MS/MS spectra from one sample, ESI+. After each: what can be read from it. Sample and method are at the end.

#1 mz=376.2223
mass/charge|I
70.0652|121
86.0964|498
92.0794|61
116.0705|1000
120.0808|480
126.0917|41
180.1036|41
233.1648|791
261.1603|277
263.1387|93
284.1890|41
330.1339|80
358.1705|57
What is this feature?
Tentatively Leu-Phe-Pro, CC(C)CC(N)C(=O)NC(Cc1ccccc1)C(=O)N1CCCC1C(=O)O or a related isomer (C20H29N3O4, [M+H]+). Confidence 0.52. Observed at 587 s.
Structure candidates for C20H29N3O4 [M+H]+, most likely first: Leu-Phe-Pro, CC(C)CC(N)C(=O)NC(Cc1ccccc1)C(=O)N1CCCC1C(=O)O, p=0.25; Ile-Phe-Pro, CCC(C)C(N)C(=O)NC(Cc1ccccc1)C(=O)N1CCCC1C(=O)O, p=0.09; Phe-Leu-Pro, CC(C)CC(NC(=O)C(N)Cc1ccccc1)C(=O)N1CCCC1C(=O)O, p=0.04; Phe-Ile-Pro, CCC(C)C(NC(=O)C(N)Cc1ccccc1)C(=O)N1CCCC1C(=O)O, p=0.04; not listed, p=0.58
Fragment ions: 263.1387 C14H19N2O3+; 261.1603 C15H21N2O2+; 233.1648 C14H21N2O+; 126.0917 C7H12NO+; 120.0808 C8H10N+; 116.0705 C5H10NO2+; 86.0964 C5H12N+; 70.0652 C4H8N+

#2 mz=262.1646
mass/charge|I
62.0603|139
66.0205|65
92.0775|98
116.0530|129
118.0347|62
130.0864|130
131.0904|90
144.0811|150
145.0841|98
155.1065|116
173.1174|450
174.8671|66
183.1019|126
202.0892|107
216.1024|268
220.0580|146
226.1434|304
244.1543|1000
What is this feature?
Ion C12H24NO5+, likely [M+H]+ of C12H23NO5; structure open. Confidence 0.72. Observed at 582 s.
Fragment ions: 244.1543 C12H22NO4+ (loss of H2O); 226.1434 C12H20NO3+ (loss of 2 H2O); 183.1019 C10H15O3+ (loss of C2H9NO2); 173.1174 C9H17O3+ (loss of C3H7NO2); 155.1065 C9H15O2+; 144.0811 C10H10N+; 130.0864 C6H12NO2+; 62.0603 C2H8NO+

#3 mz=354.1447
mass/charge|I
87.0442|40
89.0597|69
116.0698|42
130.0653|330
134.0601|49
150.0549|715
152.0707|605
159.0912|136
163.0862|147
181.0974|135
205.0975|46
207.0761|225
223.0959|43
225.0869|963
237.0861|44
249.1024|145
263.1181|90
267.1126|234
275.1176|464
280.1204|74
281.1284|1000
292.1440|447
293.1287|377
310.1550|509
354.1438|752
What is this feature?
Tentatively Cc1ncc(CO)c(C2NC(C(=O)O)Cc3c2[nH]c2ccccc32)c1O or a related isomer (C19H19N3O4, [M+H]+). Confidence 0.50. Observed at 586 s.
Structure candidates for C19H19N3O4 [M+H]+, most likely first: Cc1ncc(CO)c(C2NC(C(=O)O)Cc3c2[nH]c2ccccc32)c1O, p=0.40; Cc1ncc(CO)c(C=NC(Cc2c[nH]c3ccccc23)C(=O)O)c1O, p=0.05; O=C(O)C1=CC(=CC=NC(Cc2c[nH]c3ccccc23)C(=O)O)CCN1, p=0.04; not listed, p=0.51
Fragment ions: 354.1438 C19H20N3O4+ precursor; 310.1550 C18H20N3O2+ (loss of CO2); 293.1287 C18H17N2O2+ (loss of CH3NO2); 292.1440 C18H18N3O+ (loss of CH2O3); 281.1284 C17H17N2O2+ (loss of C2H3NO2); 275.1176 C18H15N2O+ (loss of CH5NO3); 267.1126 C16H15N2O2+ (loss of C3H5NO2); 263.1181 C17H15N2O+ (loss of C2H5NO3); 249.1024 C16H13N2O+; 237.0861 C11H13N2O4+; 225.0869 C10H13N2O4+; 223.0959 C12H15O4+; 207.0761 C10H11N2O3+; 205.0975 C11H13N2O2+; 181.0974 C9H13N2O2+; 163.0862 C9H11N2O+; 159.0912 C10H11N2+; 152.0707 C8H10NO2+; 150.0549 C8H8NO2+; 134.0601 C8H8NO+; 130.0653 C9H8N+; 116.0698 C5H10NO2+; 87.0442 C4H7O2+

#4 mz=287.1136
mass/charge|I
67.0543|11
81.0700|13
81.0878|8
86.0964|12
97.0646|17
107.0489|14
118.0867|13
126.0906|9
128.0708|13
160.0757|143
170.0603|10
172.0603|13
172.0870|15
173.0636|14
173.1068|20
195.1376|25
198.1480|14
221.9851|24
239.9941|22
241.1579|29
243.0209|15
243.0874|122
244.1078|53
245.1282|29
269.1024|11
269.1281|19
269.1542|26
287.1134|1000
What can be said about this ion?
[M+H]+ of C14H14N4O3; best candidate, uncertain: 10-(2-hydroxyethyl)-7,8-dimethylbenzo[g]pteridine-2,4-dione, Cc1cc2nc3c(=O)[nH]c(=O)nc-3n(CCO)c2cc1C. Confidence 0.68. Observed at 589 s.
Structure candidates for C14H14N4O3 [M+H]+, most likely first: 10-(2-hydroxyethyl)-7,8-dimethylbenzo[g]pteridine-2,4-dione, Cc1cc2nc3c(=O)[nH]c(=O)nc-3n(CCO)c2cc1C, p=0.68; not listed, p=0.32
Fragment ions: 287.1134 C14H15N4O3+ precursor; 269.1024 C14H13N4O2+ (loss of H2O); 244.1078 C13H14N3O2+ (loss of HNCO); 243.0874 C12H11N4O2+ (loss of C2H4O); 173.1068 C11H13N2+; 172.0870 C10H10N3+; 170.0603 C11H8NO+; 160.0757 C10H10NO+; 128.0708 C6H10NO2+; 107.0489 C7H7O+; 97.0646 C6H9O+; 81.0700 C6H9+; 67.0543 C5H7+

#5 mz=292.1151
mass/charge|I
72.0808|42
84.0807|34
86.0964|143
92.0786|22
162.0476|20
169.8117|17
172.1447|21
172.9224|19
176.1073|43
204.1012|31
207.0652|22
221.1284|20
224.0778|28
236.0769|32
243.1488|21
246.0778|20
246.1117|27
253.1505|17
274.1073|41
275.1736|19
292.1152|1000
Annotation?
Best ion formula, uncertain: C13H19NNaO5+. This ion alone may not settle the call. Observed at 578 s.

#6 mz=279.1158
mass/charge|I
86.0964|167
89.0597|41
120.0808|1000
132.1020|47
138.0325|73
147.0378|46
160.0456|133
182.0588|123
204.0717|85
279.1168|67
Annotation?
Small ions: 120.0808 C8H10N+, 86.0964 C5H12N+. Commonly read as 120.0808 (phenylalanine immonium), 86.0964 (leucine or isoleucine immonium), though other structures fit. Ranked ion formulas (unconfirmed): C14H19N2O2S+ 0.42. Observed at 585 s.

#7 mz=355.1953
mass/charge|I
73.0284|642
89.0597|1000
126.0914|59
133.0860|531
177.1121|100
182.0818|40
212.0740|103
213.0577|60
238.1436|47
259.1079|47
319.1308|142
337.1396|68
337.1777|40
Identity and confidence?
Best ion formula, uncertain: C15H31O9+. This ion alone may not settle the call. Confidence 0.80. Observed at 584 s.
Fragment ions: 177.1121 C8H17O4+; 133.0860 C6H13O3+; 89.0597 C4H9O2+; 73.0284 C3H5O2+

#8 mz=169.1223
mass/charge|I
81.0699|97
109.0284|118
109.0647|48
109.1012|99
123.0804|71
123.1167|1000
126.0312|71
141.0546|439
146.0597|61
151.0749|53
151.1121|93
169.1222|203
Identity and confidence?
Ion C10H17O2+, likely [M+H]+ of C10H16O2; structure open. Confidence 0.89. Observed at 581 s.
Structure candidates for C10H16O2 [M+H]+, most likely first: Geranic acid, CC(C)=CCCC(C)=CC(=O)O, p=0.34; 1,2-campholide, CC12CCC(CC(=O)O1)C2(C)C, p=0.06; cicrotoic acid, CC(=CC(=O)O)C1CCCCC1, p=0.03; not listed, p=0.57
Fragment ions: 169.1222 C10H17O2+ precursor; 151.1121 C10H15O+ (loss of H2O); 123.1167 C9H15+ (loss of CH2O2); 123.0804 C8H11O+ (loss of C2H6O); 109.1012 C8H13+ (loss of C2H4O2); 109.0647 C7H9O+ (loss of C3H8O); 81.0699 C6H9+ (loss of C4H8O2)

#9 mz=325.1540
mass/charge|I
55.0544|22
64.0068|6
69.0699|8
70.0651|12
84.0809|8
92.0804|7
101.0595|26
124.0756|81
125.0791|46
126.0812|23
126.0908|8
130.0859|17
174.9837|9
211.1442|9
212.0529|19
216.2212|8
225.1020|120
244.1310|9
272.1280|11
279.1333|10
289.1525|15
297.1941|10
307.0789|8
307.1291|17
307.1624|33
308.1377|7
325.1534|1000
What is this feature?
Best ion formula, uncertain: C19H21N2O3+. Confidence 0.81. Observed at 578 s.
Fragment ions: 325.1534 C19H21N2O3+ precursor; 272.1280 C16H18NO3+ (loss of C3H3N); 225.1020 C14H13N2O+; 130.0859 C6H12NO2+; 126.0908 C7H12NO+; 124.0756 C7H10NO+; 101.0595 C5H9O2+; 84.0809 C5H10N+; 70.0651 C4H8N+; 69.0699 C5H9+; 55.0544 C4H7+

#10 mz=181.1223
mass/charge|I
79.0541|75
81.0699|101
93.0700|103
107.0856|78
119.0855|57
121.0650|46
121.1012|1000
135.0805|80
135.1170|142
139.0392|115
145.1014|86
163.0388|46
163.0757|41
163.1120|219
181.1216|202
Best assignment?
Ion C11H17O2+, likely [M+H]+ of C11H16O2; structure open. Confidence 0.87. Observed at 589 s.
Fragment ions: 181.1216 C11H17O2+ precursor; 163.1120 C11H15O+ (loss of H2O); 145.1014 C11H13+ (loss of 2 H2O); 135.1170 C10H15+ (loss of CH2O2); 135.0805 C9H11O+ (loss of C2H6O); 121.1012 C9H13+ (loss of C2H4O2); 121.0650 C8H9O+ (loss of C3H8O); 119.0855 C9H11+ (loss of C2H6O2); 107.0856 C8H11+ (loss of C3H6O2); 93.0700 C7H9+ (loss of C4H8O2); 81.0699 C6H9+; 79.0541 C6H7+

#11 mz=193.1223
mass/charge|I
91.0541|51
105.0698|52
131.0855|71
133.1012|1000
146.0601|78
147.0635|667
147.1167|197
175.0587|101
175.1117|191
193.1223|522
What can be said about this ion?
[M+H-H2O]+ of C12H18O3; probably Jasmonic acid, CCC=CCC1C(=O)CCC1CC(=O)O or a near isomer. Confidence 0.79. Observed at 590 s.
Structure candidates for C12H18O3 [M+H-H2O]+, most likely first: Jasmonic acid, CCC=CCC1C(=O)CCC1CC(=O)O, p=0.37; not listed, p=0.63
Fragment ions: 193.1223 C12H17O2+ precursor; 175.1117 C12H15O+ (loss of H2O); 147.1167 C11H15+ (loss of CH2O2); 133.1012 C10H13+ (loss of C2H4O2); 131.0855 C10H11+ (loss of C2H6O2); 105.0698 C8H9+ (loss of C4H8O2); 91.0541 C7H7+

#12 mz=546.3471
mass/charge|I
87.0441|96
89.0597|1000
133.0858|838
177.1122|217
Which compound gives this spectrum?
Ion C24H52NO12+, likely [M+NH4]+ of C24H48O12; structure open. Likely class: Organooxygen compounds. Confidence 0.86. Observed at 586 s.
Structure candidates, most likely first: C=COCCOCCOCCOCCOCCOCCOCCOCCOCCOCCOCCO as [M+NH4]+, p=0.32; C1COCCOCCOCCOCCOCCOCCOCCOCCOCCOCCOCCO1 as [M+NH4]+, p=0.07; NCCOCCOCCOCCOCCOCCOCCOCCOCCOCCOCCOCCO as [M+H]+, p=0.05; C=CCOCC(O)COCCOCCOCCOCCOCCOCCOCCOCCOCCO as [M+NH4]+ (in silico), p=0.03; not listed, p=0.53
Fragment ions: 177.1122 C8H17O4+; 133.0858 C6H13O3+; 89.0597 C4H9O2+; 87.0441 C4H7O2+

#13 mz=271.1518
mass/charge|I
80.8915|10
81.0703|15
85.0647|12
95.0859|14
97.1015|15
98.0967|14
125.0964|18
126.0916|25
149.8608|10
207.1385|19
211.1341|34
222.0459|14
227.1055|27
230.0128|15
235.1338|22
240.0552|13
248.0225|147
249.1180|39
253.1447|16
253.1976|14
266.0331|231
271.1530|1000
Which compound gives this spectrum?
Small ions: 126.0916 C7H12NO+, 98.0967 C6H12N+, 97.1015 C7H13+, 95.0859 C7H11+, 85.0647 C5H9O+, 81.0703 C6H9+. Observed at 589 s.

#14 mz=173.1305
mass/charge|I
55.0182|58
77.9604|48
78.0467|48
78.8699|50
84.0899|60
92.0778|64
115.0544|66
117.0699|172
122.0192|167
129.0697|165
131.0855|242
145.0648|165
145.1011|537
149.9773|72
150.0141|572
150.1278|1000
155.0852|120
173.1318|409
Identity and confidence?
Small ions: 145.1011 C11H13+, 131.0855 C10H11+, 129.0697 C10H9+, 55.0182 C3H3O+. Observed at 586 s.

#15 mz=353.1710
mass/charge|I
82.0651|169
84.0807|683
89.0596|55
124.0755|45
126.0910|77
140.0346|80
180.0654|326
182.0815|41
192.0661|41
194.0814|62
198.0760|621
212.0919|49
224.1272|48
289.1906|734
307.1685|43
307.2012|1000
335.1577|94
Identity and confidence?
Small ions: 140.0346 C6H6NO3+, 126.0910 C7H12NO+, 89.0596 C4H9O2+, 84.0807 C5H10N+, 82.0651 C5H8N+. Commonly read as 84.0807 (lysine or pipecolate immonium), though other structures fit. Observed at 580 s.

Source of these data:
Organism: Homo sapiens
Extract: wet
Material: stool
Treatment: vegan diet
Method: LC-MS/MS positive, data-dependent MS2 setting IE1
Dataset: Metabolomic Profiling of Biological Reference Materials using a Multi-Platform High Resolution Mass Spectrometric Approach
